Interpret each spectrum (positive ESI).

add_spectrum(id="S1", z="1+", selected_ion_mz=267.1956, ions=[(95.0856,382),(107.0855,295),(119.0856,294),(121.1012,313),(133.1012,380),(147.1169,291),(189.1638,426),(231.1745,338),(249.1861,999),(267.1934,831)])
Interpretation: Neutral losses: H2O to 249.1861, 2 H2O to 231.1745. Fragments with one fitting formula: 147.1169 C11H15+, 133.1012 C10H13+, 119.0856 C9H11+, 107.0855 C8H11+, 95.0856 C7H11+. Retention time: 8.8 min.

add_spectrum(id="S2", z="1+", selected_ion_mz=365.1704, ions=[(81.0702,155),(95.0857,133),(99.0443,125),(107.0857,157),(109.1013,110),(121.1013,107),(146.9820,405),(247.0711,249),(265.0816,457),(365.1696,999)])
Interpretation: C14H31NaO7P+; most likely C14H31O7P as [M+Na]+. No structure assigned. This scan alone may not settle the call. Confidence 0.78. Retention time: 8.2 min.
Structure candidates for C14H31O7P [M+Na]+, most likely first: bis(2-butoxyethyl) 2-hydroxyethyl phosphate, CCCCOCCOP(=O)(OCCO)OCCOCCCC, p=0.15; none of these, p=0.85
Fragment ions: m/z 81.0702 C6H9+; m/z 95.0857 C7H11+; m/z 99.0443 C5H7O2+; m/z 107.0857 C8H11+; m/z 109.1013 C8H13+; m/z 146.9820 C2H5NaO4P+; m/z 247.0711 C8H17NaO5P+; m/z 265.0816 C8H19NaO6P+; m/z 365.1696 C14H31NaO7P+ precursor

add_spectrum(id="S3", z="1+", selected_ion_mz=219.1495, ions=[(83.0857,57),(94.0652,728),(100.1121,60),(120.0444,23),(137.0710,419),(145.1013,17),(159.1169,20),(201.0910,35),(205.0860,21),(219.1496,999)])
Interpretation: Likely 1-cyclohexyl-3-phenylurea, O=C(Nc1ccccc1)NC1CCCCC1 (C13H18N2O, [M+H]+). Class: Benzene and substituted derivatives. Confidence 0.77. Retention time: 8.4 min.
Structure candidates for C13H18N2O [M+H]+, most likely first: 1-cyclohexyl-3-phenylurea, O=C(Nc1ccccc1)NC1CCCCC1, p=0.77; none of these, p=0.23
Fragment ions: m/z 83.0857 C6H11+; m/z 94.0652 C6H8N+; m/z 100.1121 C6H14N+; m/z 137.0710 C7H9N2O+ (C6H10 lost); m/z 219.1496 C13H19N2O+ precursor

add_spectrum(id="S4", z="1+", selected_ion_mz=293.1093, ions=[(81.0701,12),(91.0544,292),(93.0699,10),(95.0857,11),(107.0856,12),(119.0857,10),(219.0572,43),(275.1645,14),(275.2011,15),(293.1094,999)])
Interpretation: Best ion formula, uncertain: C19H18OP+. Retention time: 8.5 min.

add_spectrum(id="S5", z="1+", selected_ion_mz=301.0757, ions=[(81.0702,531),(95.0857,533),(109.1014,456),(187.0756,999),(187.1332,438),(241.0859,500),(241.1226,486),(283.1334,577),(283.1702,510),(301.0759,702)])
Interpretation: The ion is C18H15NaOP+. Another ion of the same compound would help confirm this. Retention time: 8.5 min.

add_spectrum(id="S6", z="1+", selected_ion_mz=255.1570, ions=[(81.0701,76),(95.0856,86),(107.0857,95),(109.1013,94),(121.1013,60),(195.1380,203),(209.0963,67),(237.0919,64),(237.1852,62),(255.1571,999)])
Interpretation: C12H24NaO4+; most likely C12H24O4 as [M+Na]+. No structure assigned. Confidence 0.72. Retention time: 8.5 min.
Fragment ions: m/z 81.0701 C6H9+; m/z 95.0856 C7H11+; m/z 107.0857 C8H11+; m/z 109.1013 C8H13+; m/z 195.1380 C12H19O2+ (H5NaO2 lost); m/z 255.1571 C12H24NaO4+ precursor

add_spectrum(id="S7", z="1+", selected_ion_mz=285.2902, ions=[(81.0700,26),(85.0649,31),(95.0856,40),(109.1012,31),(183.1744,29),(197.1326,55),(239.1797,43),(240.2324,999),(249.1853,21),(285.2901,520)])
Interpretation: Likely N-[3-(Dimethylamino)propyl]dodecanamide, CCCCCCCCCCCC(=O)NCCCN(C)C or a close isomer (C17H36N2O, [M+H]+). Confidence 0.76. Retention time: 8.9 min.
Structure candidates for C17H36N2O [M+H]+, most likely first: N-[3-(Dimethylamino)propyl]dodecanamide, CCCCCCCCCCCC(=O)NCCCN(C)C, p=0.46; none of these, p=0.54
Fragment ions: m/z 240.2324 C15H30NO+ (C2H7N lost); m/z 285.2901 C17H37N2O+ precursor

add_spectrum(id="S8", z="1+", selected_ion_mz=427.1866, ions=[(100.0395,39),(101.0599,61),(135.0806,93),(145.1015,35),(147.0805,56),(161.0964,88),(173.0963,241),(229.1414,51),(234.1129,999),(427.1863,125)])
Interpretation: [M+H]+ of C23H26N2O6; best candidate, uncertain: CC(C)(c1ccc(OCC2CNC(=O)O2)cc1)c1ccc(OCC2CNC(=O)O2)cc1. Confidence 0.53. Retention time: 8.2 min.
Structure candidates for C23H26N2O6 [M+H]+, most likely first: CC(C)(c1ccc(OCC2CNC(=O)O2)cc1)c1ccc(OCC2CNC(=O)O2)cc1, p=0.53; none of these, p=0.47
Fragment ions: m/z 101.0599 C5H9O2+; m/z 135.0806 C9H11O+; m/z 147.0805 C10H11O+; m/z 161.0964 C11H13O+; m/z 173.0963 C12H13O+; m/z 234.1129 C13H16NO3+; m/z 427.1863 C23H27N2O6+ precursor

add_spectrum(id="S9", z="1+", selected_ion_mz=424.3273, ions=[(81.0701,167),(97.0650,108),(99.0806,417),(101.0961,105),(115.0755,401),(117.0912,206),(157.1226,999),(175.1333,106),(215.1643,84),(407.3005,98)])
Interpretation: [M+NH4]+ of C21H42O7; best candidate, uncertain: C=CCOCC(C)OCC(C)OCC(C)OCC(C)OCC(C)OCC(C)O. Class: Organooxygen compounds. Confidence 0.60. Retention time: 9.1 min.
Structure candidates for C21H42O7 [M+NH4]+, most likely first: C=CCOCC(C)OCC(C)OCC(C)OCC(C)OCC(C)OCC(C)O, p=0.60; none of these, p=0.40
Fragment ions: m/z 81.0701 C6H9+; m/z 97.0650 C6H9O+; m/z 99.0806 C6H11O+; m/z 101.0961 C6H13O+; m/z 115.0755 C6H11O2+; m/z 117.0912 C6H13O2+; m/z 157.1226 C9H17O2+; m/z 175.1333 C9H19O3+; m/z 215.1643 C12H23O3+; m/z 407.3005 C21H43O7+ (NH3 lost)

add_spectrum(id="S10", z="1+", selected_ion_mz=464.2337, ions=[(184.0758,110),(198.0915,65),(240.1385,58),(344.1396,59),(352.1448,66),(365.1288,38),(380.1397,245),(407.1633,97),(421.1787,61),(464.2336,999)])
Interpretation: Ranked ion formulas (unconfirmed): C30H30N3O2+, score 0.77. Top candidate: [M+H]+ of C30H29N3O2. Under C30H30N3O2+: fragment formulas: 380.1397 C24H18N3O2+, 365.1288 C24H17N2O2+, 352.1448 C23H18N3O+, 344.1396 C21H18N3O2+, 240.1385 C16H18NO+, 198.0915 C13H12NO+, 184.0758 C12H10NO+. Retention time: 8.9 min.

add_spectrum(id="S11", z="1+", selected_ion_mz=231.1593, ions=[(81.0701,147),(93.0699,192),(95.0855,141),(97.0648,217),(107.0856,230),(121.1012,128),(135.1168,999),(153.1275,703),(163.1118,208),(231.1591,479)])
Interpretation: [M+H]+ of C12H22O4; a weak lead is 11-methoxy-11-oxoundecanoic acid, COC(=O)CCCCCCCCCC(=O)O or something close to it. Confidence 0.51. Retention time: 8.9 min.
Structure candidates for C12H22O4 [M+H]+, most likely first: 11-methoxy-11-oxoundecanoic acid, COC(=O)CCCCCCCCCC(=O)O, p=0.16; Dodecanedioic acid, O=C(O)CCCCCCCCCCC(=O)O, p=0.13; none of these, p=0.71
Fragment ions: m/z 81.0701 C6H9+; m/z 93.0699 C7H9+; m/z 95.0855 C7H11+; m/z 97.0648 C6H9O+; m/z 107.0856 C8H11+; m/z 135.1168 C10H15+ (C2H8O4 lost); m/z 153.1275 C10H17O+ (C2H6O3 lost); m/z 163.1118 C11H15O+ (CH8O3 lost); m/z 231.1591 C12H23O4+ precursor

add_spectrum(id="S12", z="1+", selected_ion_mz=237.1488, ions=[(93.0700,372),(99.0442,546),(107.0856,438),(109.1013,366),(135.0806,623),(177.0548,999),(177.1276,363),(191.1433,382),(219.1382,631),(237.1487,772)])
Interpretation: The ion is C14H21O3+. Confidence 1.00. Retention time: 8.2 min.
Fragment ions: m/z 93.0700 C7H9+; m/z 99.0442 C5H7O2+; m/z 107.0856 C8H11+; m/z 109.1013 C8H13+; m/z 135.0806 C9H11O+; m/z 177.1276 C12H17O+ (C2H4O2 lost); m/z 191.1433 C13H19O+ (CH2O2 lost); m/z 219.1382 C14H19O2+ (H2O lost); m/z 237.1487 C14H21O3+ precursor

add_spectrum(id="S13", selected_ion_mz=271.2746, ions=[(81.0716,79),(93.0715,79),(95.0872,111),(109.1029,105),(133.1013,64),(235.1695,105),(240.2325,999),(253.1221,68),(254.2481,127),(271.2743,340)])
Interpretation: [M+H]+ of C16H34N2O; a weak lead is N-[3-(methylamino)propyl]dodecanamide, CCCCCCCCCCCC(=O)NCCCNC or something close to it. This scan alone may not settle the call. Confidence 0.61. Retention time: 8.9 min.
Structure candidates for C16H34N2O [M+H]+, most likely first: N-[3-(methylamino)propyl]dodecanamide, CCCCCCCCCCCC(=O)NCCCNC, p=0.61; none of these, p=0.39
Fragment ions: m/z 133.1013 C10H13+; m/z 240.2325 C15H30NO+ (CH5N lost); m/z 254.2481 C16H32NO+ (NH3 lost); m/z 271.2743 C16H35N2O+ precursor

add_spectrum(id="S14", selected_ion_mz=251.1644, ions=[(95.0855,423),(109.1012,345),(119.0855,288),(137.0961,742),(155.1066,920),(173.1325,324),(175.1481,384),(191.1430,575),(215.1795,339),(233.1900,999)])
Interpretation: C15H23O3+; most likely C15H22O3 as [M+H]+. No structure assigned. Confidence 0.75. Retention time: 8.7 min.
Fragment ions: m/z 95.0855 C7H11+; m/z 109.1012 C8H13+; m/z 119.0855 C9H11+; m/z 137.0961 C9H13O+; m/z 155.1066 C9H15O2+ (C6H8O lost); m/z 173.1325 C13H17+ (C2H6O3 lost); m/z 175.1481 C13H19+ (C2H4O3 lost); m/z 191.1430 C13H19O+ (C2H4O2 lost)

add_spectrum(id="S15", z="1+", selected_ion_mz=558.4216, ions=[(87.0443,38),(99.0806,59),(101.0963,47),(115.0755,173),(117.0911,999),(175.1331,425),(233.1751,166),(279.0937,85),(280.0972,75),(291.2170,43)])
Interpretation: [M+NH4]+ of C27H56O10; best candidate, uncertain: PPG (9), CC(O)COC(C)COC(C)COC(C)COC(C)COC(C)COC(C)COC(C)COC(C)CO. Class: Organooxygen compounds. Confidence 0.67. Retention time: 8.5 min.
Structure candidates for C27H56O10 [M+NH4]+, most likely first: PPG (9), CC(O)COC(C)COC(C)COC(C)COC(C)COC(C)COC(C)COC(C)COC(C)CO, p=0.67; none of these, p=0.33
Fragment ions: m/z 99.0806 C6H11O+; m/z 101.0963 C6H13O+; m/z 115.0755 C6H11O2+; m/z 117.0911 C6H13O2+; m/z 175.1331 C9H19O3+; m/z 233.1751 C12H25O4+; m/z 291.2170 C15H31O5+

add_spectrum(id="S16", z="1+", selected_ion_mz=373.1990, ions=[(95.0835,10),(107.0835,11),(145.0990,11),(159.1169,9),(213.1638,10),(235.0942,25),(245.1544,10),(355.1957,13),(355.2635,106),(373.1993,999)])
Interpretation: C20H30NaO5+; most likely C20H30O5 as [M+Na]+. No structure assigned. Retention time: 8.8 min.

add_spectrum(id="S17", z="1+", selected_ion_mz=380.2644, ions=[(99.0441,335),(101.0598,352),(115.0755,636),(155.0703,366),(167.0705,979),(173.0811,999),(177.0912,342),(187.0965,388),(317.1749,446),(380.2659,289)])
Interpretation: Ranked ion formulas (unconfirmed): C18H38NO7+, score 0.69. Top candidate: [M+NH4]+ of C18H34O7. Under C18H38NO7+: peaks explained: 187.0965 C9H15O4+, 177.0912 C11H13O2+, 173.0811 C8H13O4+, 167.0705 C9H11O3+, 155.0703 C8H11O3+, 115.0755 C6H11O2+, 101.0598 C5H9O2+, 99.0441 C5H7O2+. Retention time: 8.7 min.

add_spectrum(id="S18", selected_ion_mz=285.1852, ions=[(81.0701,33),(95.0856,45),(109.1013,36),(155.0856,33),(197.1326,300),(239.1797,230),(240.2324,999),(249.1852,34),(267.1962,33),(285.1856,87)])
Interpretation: Best ion formula, uncertain: C19H25O2+. Retention time: 9.0 min.

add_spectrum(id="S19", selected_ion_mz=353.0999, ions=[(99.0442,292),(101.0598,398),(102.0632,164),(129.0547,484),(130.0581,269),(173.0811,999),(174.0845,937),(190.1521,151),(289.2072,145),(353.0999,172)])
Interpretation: Fragments with one fitting formula: 173.0811 C8H13O4+, 129.0547 C6H9O3+, 101.0598 C5H9O2+, 99.0442 C5H7O2+. Retention time: 8.7 min.

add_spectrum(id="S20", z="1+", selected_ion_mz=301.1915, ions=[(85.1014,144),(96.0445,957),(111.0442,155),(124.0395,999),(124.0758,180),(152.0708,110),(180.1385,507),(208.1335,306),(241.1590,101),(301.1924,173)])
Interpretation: Ranked ion formulas (unconfirmed): C18H25N2O2+, score 0.64. Top candidate: [M+H]+ of C18H24N2O2. Under C18H25N2O2+: fragment formulas: 241.1590 C17H21O+, 208.1335 C12H18NO2+, 180.1385 C11H18NO+, 152.0708 C8H10NO2+, 124.0758 C7H10NO+, 124.0395 C6H6NO2+, 111.0442 C6H7O2+, 96.0445 C5H6NO+, 85.1014 C6H13+. Retention time: 8.3 min.

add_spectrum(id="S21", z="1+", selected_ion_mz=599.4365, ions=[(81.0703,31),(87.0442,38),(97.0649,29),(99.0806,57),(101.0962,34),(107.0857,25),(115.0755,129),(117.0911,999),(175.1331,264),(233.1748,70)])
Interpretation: [M+H]+ of C30H62O11; best candidate, uncertain: PPG (10), CC(O)COC(C)COC(C)COC(C)COC(C)COC(C)COC(C)COC(C)COC(C)COC(C)CO. Class: Organooxygen compounds. Confidence 0.51. Retention time: 9.0 min.
Structure candidates for C30H62O11 [M+H]+, most likely first: PPG (10), CC(O)COC(C)COC(C)COC(C)COC(C)COC(C)COC(C)COC(C)COC(C)COC(C)CO, p=0.51; CC(O)COC(C)COC(C)COC(C)COC(C)COCC(C)OCC(C)OCC(C)OCC(C)OCC(C)O, p=0.09; none of these, p=0.40
Fragment ions: m/z 99.0806 C6H11O+; m/z 115.0755 C6H11O2+; m/z 117.0911 C6H13O2+; m/z 175.1331 C9H19O3+; m/z 233.1748 C12H25O4+

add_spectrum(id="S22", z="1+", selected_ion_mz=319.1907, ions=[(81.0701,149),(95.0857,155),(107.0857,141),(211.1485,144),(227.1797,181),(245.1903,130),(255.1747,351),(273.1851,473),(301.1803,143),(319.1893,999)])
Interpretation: The ion is C19H27O4+. This scan alone may not settle the call. Confidence 0.95. Retention time: 8.6 min.
Fragment ions: m/z 81.0701 C6H9+; m/z 95.0857 C7H11+; m/z 107.0857 C8H11+; m/z 211.1485 C16H19+; m/z 227.1797 C17H23+ (C2H4O4 lost); m/z 245.1903 C17H25O+ (C2H2O3 lost); m/z 255.1747 C18H23O+ (CH2O2 + H2O lost); m/z 273.1851 C18H25O2+ (CH2O2 lost); m/z 301.1803 C19H25O3+ (H2O lost); m/z 319.1893 C19H27O4+ precursor

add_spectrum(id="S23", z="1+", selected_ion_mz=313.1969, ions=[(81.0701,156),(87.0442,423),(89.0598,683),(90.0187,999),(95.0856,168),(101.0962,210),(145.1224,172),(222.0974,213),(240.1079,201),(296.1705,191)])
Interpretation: Neutral losses: NH3 to 296.1705. Fragments with one fitting formula: 145.1224 C8H17O2+, 101.0962 C6H13O+, 95.0856 C7H11+, 89.0598 C4H9O2+, 87.0442 C4H7O2+, 81.0701 C6H9+. Ranked ion formulas (unconfirmed): C12H29N2O7+, score 0.21. Retention time: 8.8 min.

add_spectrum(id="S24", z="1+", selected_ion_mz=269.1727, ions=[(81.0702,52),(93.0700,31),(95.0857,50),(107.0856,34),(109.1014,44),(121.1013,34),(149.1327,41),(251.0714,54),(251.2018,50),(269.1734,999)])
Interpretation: C13H26NaO4+; most likely C13H26O4 as [M+Na]+. No structure assigned. Another ion of the same compound would help confirm this. Confidence 0.91. Retention time: 8.5 min.
Fragment ions: m/z 81.0702 C6H9+; m/z 93.0700 C7H9+; m/z 95.0857 C7H11+; m/z 107.0856 C8H11+; m/z 109.1014 C8H13+; m/z 149.1327 C11H17+; m/z 269.1734 C13H26NaO4+ precursor

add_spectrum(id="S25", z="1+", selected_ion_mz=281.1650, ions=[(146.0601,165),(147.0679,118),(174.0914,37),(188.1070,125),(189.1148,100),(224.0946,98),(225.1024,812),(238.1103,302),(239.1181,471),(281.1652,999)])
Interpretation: Best ion formula, uncertain: C18H21N2O+. Confidence 0.73. Retention time: 9.1 min.
Fragment ions: m/z 146.0601 C9H8NO+; m/z 147.0679 C9H9NO+•; m/z 174.0914 C11H12NO+; m/z 188.1070 C12H14NO+ (C6H7N lost); m/z 189.1148 C12H15NO+•; m/z 224.0946 C14H12N2O+•; m/z 225.1024 C14H13N2O+ (C4H8 lost); m/z 238.1103 C15H14N2O+•; m/z 239.1181 C15H15N2O+ (C3H6 lost); m/z 281.1652 C18H21N2O+ precursor

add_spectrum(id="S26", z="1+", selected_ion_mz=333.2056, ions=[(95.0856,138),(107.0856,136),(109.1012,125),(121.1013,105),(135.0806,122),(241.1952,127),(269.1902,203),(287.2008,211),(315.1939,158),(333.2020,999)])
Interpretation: Neutral losses: H2O to 315.1939, CH2O2 to 287.2008, CH2O2 + H2O to 269.1902. Fragments with one fitting formula: 135.0806 C9H11O+, 109.1012 C8H13+, 107.0856 C8H11+, 95.0856 C7H11+. Retention time: 9.2 min.

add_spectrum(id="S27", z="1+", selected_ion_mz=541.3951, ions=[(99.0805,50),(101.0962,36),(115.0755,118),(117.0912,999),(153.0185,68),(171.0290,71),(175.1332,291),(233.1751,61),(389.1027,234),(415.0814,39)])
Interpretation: [M+H]+ of C27H56O10; best candidate, uncertain: PPG (9), CC(O)COC(C)COC(C)COC(C)COC(C)COC(C)COC(C)COC(C)COC(C)CO. Class: Organooxygen compounds. Confidence 0.66. Retention time: 8.4 min.
Structure candidates for C27H56O10 [M+H]+, most likely first: PPG (9), CC(O)COC(C)COC(C)COC(C)COC(C)COC(C)COC(C)COC(C)COC(C)CO, p=0.66; none of these, p=0.34
Fragment ions: m/z 99.0805 C6H11O+; m/z 115.0755 C6H11O2+; m/z 117.0912 C6H13O2+; m/z 153.0185 C7H5O4+; m/z 171.0290 C7H7O5+; m/z 175.1332 C9H19O3+; m/z 233.1751 C12H25O4+

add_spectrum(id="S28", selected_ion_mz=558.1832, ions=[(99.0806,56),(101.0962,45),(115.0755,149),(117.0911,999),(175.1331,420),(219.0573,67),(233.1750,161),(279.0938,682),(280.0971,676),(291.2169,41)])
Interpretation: Fragments with one fitting formula: 117.0911 C6H13O2+, 115.0755 C6H11O2+, 99.0806 C6H11O+. Retention time: 8.4 min.

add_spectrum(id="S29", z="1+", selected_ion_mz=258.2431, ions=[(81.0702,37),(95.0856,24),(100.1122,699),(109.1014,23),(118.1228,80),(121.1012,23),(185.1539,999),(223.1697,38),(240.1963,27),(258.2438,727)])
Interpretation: Likely 2-(diethylamino)ethyl nonanoate, CCCCCCCCC(=O)OCCN(CC)CC (C15H31NO2, [M+H]+). Class: Fatty Acyls. Confidence 0.78. Retention time: 8.2 min.
Structure candidates for C15H31NO2 [M+H]+, most likely first: 2-(diethylamino)ethyl nonanoate, CCCCCCCCC(=O)OCCN(CC)CC, p=0.78; none of these, p=0.22
Fragment ions: m/z 100.1122 C6H14N+ (piece *CCN(CC)CC); m/z 118.1228 C6H16NO+ (piece *OCCN(CC)CC); m/z 185.1539 C11H21O2+ (piece *CCOC(=O)CCCCCCCC); m/z 258.2438 C15H32NO2+ precursor

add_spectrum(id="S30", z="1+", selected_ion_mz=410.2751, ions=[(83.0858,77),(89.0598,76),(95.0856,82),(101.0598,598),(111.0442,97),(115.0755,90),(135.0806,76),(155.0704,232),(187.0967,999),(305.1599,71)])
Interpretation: Best ion formula, uncertain: C19H40NO8+. Confidence 0.57. Retention time: 9.2 min.
Fragment ions: m/z 83.0858 C6H11+; m/z 89.0598 C4H9O2+; m/z 95.0856 C7H11+; m/z 101.0598 C5H9O2+; m/z 111.0442 C6H7O2+; m/z 115.0755 C6H11O2+; m/z 135.0806 C9H11O+; m/z 155.0704 C8H11O3+; m/z 187.0967 C9H15O4+

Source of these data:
Source given for the study: environmental samples
MS platform: Q Exactive
This injection: material: aerosol filter extract
Title: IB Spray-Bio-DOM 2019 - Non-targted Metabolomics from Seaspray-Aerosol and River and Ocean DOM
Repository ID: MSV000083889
